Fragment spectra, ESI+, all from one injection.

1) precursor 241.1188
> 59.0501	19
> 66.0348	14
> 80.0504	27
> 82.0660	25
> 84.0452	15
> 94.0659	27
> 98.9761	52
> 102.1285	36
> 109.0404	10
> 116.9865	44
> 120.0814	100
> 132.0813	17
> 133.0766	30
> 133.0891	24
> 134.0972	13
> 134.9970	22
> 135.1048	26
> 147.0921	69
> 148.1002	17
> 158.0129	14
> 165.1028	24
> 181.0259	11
Low-mass fragments fit 147.0921 C9H11N2+, 134.0972 C9H12N+, 133.0766 C8H9N2+, 132.0813 C9H10N+, 120.0814 C8H10N+, 94.0659 C6H8N+, 84.0452 C4H6NO+, 82.0660 C5H8N+, 80.0504 C5H6N+, 66.0348 C4H4N+, 59.0501 C3H7O+. Observed at 108 s.

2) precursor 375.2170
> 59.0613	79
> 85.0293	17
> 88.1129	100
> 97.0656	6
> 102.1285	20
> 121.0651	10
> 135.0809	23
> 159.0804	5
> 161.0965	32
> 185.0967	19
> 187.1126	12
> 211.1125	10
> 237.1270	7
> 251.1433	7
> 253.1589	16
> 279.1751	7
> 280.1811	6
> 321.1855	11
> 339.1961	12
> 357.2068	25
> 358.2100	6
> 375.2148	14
The ion is C22H31O5+. Some main peaks are unassigned, so the spectrum may be mixed. Observed at 109 s.

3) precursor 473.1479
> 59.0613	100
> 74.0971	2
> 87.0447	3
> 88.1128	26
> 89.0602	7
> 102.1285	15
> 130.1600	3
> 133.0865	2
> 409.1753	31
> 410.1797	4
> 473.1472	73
Low-mass fragments fit 102.1285 C6H16N+, 89.0602 C4H9O2+, 88.1128 C5H14N+, 59.0613 C2H7N2+. Observed at 109 s.

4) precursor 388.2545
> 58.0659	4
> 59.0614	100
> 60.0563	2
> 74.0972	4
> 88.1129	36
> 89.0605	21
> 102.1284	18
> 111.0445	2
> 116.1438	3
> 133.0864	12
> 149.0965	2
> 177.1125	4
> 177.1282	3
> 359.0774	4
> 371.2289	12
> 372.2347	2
The ion is C16H38NO9+. Some main peaks are unassigned, so the spectrum may be mixed. Observed at 109 s.

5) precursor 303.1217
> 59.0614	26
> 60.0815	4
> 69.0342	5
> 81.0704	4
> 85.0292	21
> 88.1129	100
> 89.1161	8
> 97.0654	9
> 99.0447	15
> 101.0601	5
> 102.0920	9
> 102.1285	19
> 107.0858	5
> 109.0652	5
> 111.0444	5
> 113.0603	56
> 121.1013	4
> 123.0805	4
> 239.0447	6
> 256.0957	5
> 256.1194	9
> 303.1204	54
Low-mass fragments fit 102.1285 C6H16N+, 88.1129 C5H14N+, 85.0292 C4H5O2+, 59.0614 C2H7N2+. Observed at 110 s.

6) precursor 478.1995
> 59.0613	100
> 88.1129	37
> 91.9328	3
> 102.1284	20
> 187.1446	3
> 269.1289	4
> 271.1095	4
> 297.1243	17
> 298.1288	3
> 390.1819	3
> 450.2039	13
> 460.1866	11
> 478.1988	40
Ion formula probably C26H28N3O6+. A better scan would help confirm this. Observed at 110 s.
Peak formulas, by exact mass: 59.0613 = C2H7N2+ | 88.1129 = C5H14N+ | 102.1284 = C6H16N+ | 269.1289 = C16H17N2O2+ | 297.1243 = C17H17N2O3+ | 450.2039 = C25H28N3O5+ (CO lost) | 460.1866 = C26H26N3O5+ (H2O lost) | 478.1988 = C26H28N3O6+ precursor

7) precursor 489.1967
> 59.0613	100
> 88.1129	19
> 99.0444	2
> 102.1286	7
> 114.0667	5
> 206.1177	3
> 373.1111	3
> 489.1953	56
The ion is C20H34NaO12+. Another ion of the same compound would help confirm this. Some main peaks are unassigned, so the spectrum may be mixed. Observed at 110 s.

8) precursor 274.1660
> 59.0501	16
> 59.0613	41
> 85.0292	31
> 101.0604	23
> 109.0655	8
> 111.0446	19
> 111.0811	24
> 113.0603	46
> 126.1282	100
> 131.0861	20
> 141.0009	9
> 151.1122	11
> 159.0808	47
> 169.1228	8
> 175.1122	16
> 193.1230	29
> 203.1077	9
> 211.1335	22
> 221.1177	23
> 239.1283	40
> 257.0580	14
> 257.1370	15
Ion formula probably C13H24NO5+. A better scan would help confirm this. Observed at 110 s.
Peak formulas, by exact mass: 59.0501 = C3H7O+ | 85.0292 = C4H5O2+ | 101.0604 = C5H9O2+ | 109.0655 = C7H9O+ | 111.0446 = C6H7O2+ | 111.0811 = C7H11O+ | 113.0603 = C6H9O2+ | 131.0861 = C10H11+ | 151.1122 = C10H15O+ | 159.0808 = C11H11O+ | 169.1228 = C10H17O2+ | 175.1122 = C12H15O+ (CH9NO4 lost) | 193.1230 = C12H17O2+ (CH7NO3 lost) | 203.1077 = C13H15O2+ (H9NO3 lost) | 211.1335 = C12H19O3+ (CH5NO2 lost) | 221.1177 = C13H17O3+ (2 H2O + NH3 lost) | 239.1283 = C13H19O4+ (H2O + NH3 lost)

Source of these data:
Organism: Homo sapiens
Instrument: Q-Exactive
Preparation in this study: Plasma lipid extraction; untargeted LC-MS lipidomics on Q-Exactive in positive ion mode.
Method: positive mode LC-MS, Q-Exactive
Clinical group: early-stage lung cancer
Material: plasma
Title: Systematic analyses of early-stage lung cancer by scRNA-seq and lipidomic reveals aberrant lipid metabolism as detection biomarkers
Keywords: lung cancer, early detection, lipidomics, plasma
